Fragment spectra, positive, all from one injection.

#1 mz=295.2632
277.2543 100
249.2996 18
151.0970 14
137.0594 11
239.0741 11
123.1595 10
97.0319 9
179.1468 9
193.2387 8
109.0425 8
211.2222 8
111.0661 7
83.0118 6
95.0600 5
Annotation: Tentative composition C19H35O2+. Observed at 1482 s.

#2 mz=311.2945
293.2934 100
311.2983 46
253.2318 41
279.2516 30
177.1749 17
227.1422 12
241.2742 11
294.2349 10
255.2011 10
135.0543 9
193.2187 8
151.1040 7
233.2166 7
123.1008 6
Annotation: Tentative composition C20H39O2+. A better scan would help confirm this. Much of the strong signal is not assigned to this ion. Observed at 1823 s.

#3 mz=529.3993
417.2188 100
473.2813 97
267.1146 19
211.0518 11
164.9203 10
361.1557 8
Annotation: Tentative composition C32H53N2O4+. Another ion of the same compound would help confirm this. Much of the strong signal is not assigned to this ion. Observed at 1942 s.

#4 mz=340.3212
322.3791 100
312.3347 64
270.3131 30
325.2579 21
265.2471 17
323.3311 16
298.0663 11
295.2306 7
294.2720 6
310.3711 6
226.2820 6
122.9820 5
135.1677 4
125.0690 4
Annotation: Tentative composition C21H42NO2+. A better scan would help confirm this. Observed at 1658 s.

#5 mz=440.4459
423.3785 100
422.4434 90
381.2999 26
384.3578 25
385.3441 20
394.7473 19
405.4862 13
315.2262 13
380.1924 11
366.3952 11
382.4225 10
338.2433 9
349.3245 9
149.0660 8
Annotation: Tentative composition C28H58NO2+. Much of the strong signal is not assigned to this ion. Observed at 1828 s.

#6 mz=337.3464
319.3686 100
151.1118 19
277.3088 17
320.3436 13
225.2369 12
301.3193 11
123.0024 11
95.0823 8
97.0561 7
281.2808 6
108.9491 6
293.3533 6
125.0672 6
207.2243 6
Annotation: The ion is C23H45O+. A better scan would help confirm this. Much of the strong signal is not assigned to this ion. Observed at 2107 s.

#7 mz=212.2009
212.2009 100 precursor
153.1388 1
100.1118 1 C6H14N+ loss of C7H12O
141.1276 1 C9H17O+ loss of C4H9N
94.0647 1 C6H8N+ loss of C7H18O
152.1438 1 C10H18N+ loss of C3H8O
119.0602 1
154.1588 1 C10H20N+ loss of C3H6O
167.9900 1
166.1227 1
Annotation: Likely formula C13H25NO ([M+H]+, ion C13H26NO+). A better scan would help confirm this. Estimated probability 0.70. Observed at 2031 s.

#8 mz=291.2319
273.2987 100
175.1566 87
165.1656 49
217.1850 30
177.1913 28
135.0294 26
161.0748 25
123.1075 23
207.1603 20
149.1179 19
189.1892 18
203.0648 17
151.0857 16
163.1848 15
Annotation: The ion is C19H31O2+. A better scan would help confirm this. Much of the strong signal is not assigned to this ion. Observed at 1490 s.

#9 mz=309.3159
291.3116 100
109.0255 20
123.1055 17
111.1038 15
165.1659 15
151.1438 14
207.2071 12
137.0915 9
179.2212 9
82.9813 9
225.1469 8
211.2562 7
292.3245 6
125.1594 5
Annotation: The ion is C21H41O+. A better scan would help confirm this. Much of the strong signal is not assigned to this ion. Observed at 1756 s.

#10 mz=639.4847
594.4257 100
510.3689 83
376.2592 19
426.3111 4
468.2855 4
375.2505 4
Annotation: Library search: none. Formula candidates: C38H63N4O4+ (97% of fragment height). Precursor loses C2H7N to 594.4257. Observed at 1684 s.

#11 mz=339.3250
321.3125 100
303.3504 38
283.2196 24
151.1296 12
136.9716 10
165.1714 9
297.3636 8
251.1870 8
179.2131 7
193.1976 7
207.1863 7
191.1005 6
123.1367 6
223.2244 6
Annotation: Tentative composition C22H43O2+. Observed at 1478 s.

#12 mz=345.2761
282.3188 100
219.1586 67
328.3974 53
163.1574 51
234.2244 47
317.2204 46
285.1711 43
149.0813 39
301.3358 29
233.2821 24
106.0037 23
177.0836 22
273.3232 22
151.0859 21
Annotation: Tentative composition C21H38NaO2+. Another ion of the same compound would help confirm this. Much of the strong signal is not assigned to this ion. Observed at 1711 s.

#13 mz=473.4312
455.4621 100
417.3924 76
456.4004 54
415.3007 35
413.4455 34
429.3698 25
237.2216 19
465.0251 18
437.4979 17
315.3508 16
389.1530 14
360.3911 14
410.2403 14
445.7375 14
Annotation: Tentative composition C27H57N2O4+. Observed at 1721 s.

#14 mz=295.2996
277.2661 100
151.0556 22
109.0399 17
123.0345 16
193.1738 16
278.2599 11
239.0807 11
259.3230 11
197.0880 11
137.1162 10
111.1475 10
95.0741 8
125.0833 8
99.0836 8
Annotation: Tentative composition C20H39O+. A better scan would help confirm this. Much of the strong signal is not assigned to this ion. Observed at 1609 s.

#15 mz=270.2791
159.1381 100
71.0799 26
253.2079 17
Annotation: Tentative composition C17H36NO+. Possibly formed in the source. Much of the strong signal is not assigned to this ion. Observed at 1567 s.

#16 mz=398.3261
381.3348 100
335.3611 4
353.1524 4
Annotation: The ion is C23H44NO4+. A better scan would help confirm this. Much of the strong signal is not assigned to this ion. Observed at 1644 s.

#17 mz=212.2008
212.2009 100 precursor
153.1385 2
100.1116 1 C6H14N+ loss of C7H12O
141.1275 1 C9H17O+ loss of C4H9N
154.1585 1 C10H20N+ loss of C3H6O
119.0605 1
195.0923 1
94.0645 1 C6H8N+ loss of C7H18O
123.1171 1 C9H15+ loss of C4H11NO
140.1440 1 C9H18N+ loss of C4H8O
180.1399 1
167.9902 1
155.1431 1
152.1436 1 C10H18N+ loss of C3H8O
Annotation: Likely formula C13H25NO ([M+H]+, ion C13H26NO+). Estimated probability 0.73. Observed at 1571 s.

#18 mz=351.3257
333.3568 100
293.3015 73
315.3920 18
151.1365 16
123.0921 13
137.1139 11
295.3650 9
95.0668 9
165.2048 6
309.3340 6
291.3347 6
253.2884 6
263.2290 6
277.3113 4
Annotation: The ion is C23H43O2+. A better scan would help confirm this. Much of the strong signal is not assigned to this ion. Observed at 1580 s.

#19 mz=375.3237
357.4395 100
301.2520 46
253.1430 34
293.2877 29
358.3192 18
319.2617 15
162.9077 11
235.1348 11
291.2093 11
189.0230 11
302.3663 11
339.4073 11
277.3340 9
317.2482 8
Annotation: Tentative composition C23H44NaO2+. Another ion of the same compound would help confirm this. Observed at 1474 s.

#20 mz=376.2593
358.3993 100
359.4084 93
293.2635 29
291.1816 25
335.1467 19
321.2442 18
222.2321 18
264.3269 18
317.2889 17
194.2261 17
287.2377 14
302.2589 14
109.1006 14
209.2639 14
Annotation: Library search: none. No confident formula. Precursor loses C2H2O3 to 302.2589. Fragments with one fitting formula: 109.1006 C8H13+. Observed at 1988 s.

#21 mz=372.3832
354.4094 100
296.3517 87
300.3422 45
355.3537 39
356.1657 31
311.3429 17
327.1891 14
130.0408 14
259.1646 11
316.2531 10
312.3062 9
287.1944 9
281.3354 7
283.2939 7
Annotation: Tentative composition C23H50NO2+. Observed at 1859 s.

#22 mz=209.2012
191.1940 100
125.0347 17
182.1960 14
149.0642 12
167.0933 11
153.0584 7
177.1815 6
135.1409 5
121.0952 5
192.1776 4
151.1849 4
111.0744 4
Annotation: Tentative composition C13H25N2+. The call may need more than this one scan. Observed at 1697 s.

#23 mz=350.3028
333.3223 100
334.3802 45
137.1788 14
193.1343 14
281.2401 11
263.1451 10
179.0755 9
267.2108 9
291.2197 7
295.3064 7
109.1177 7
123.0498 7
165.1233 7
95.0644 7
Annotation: The ion is C20H41NNaO2+. Another ion of the same compound would help confirm this. Observed at 1732 s.

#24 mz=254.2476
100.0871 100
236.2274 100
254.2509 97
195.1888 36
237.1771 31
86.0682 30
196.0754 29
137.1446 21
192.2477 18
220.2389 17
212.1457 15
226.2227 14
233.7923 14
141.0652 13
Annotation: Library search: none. No confident formula. Observed at 1519 s.

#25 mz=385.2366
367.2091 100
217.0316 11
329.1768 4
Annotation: The ion is C24H33O4+. A better scan would help confirm this. Much of the strong signal is not assigned to this ion. Observed at 2025 s.

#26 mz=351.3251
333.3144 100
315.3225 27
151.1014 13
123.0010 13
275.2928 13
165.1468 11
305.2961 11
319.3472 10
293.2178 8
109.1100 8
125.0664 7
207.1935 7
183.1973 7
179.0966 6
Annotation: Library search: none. Formula candidates: C23H43O2+ (15% of fragment height). Precursor loses H2O to 333.3144. Observed at 1907 s.

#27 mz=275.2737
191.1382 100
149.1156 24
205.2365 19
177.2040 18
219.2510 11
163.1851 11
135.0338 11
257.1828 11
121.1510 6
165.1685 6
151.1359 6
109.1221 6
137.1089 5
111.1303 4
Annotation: The ion is C20H35+. A better scan would help confirm this. Much of the strong signal is not assigned to this ion. Observed at 1707 s.

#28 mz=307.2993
307.2988 100 precursor
97.1009 14 C7H13+
289.2888 13 C21H37+ loss of H2O
111.1167 13 C8H15+ loss of C13H24O
123.1169 10 C9H15+ loss of C12H24O
95.0853 9 C7H11+
163.1482 8 C12H19+ loss of C9H20O
109.1009 7 C8H13+ loss of C13H26O
137.1327 7 C10H17+ loss of C11H22O
205.1953 6 C15H25+ loss of C6H14O
177.1642 6 C13H21+ loss of C8H18O
139.1118 5 C9H15O+ loss of C12H24
149.1324 5 C11H17+ loss of C10H22O
121.1011 5 C9H13+ loss of C12H26O
Annotation: The ion is C21H39O+. Estimated probability 1.00. Observed at 1872 s.

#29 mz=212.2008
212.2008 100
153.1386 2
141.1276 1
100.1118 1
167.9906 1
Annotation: Likely formula C13H25NO ([M+H]+, ion C13H26NO+). Observed at 1711 s.

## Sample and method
Organism or sample type: Homo sapiens
MS platform: LTQ Orbitrap Velos
Time: 0 h
Material: primary lung fibroblasts
Method: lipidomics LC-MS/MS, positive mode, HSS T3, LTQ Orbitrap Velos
Treatment: mock infection (no virus)
Title: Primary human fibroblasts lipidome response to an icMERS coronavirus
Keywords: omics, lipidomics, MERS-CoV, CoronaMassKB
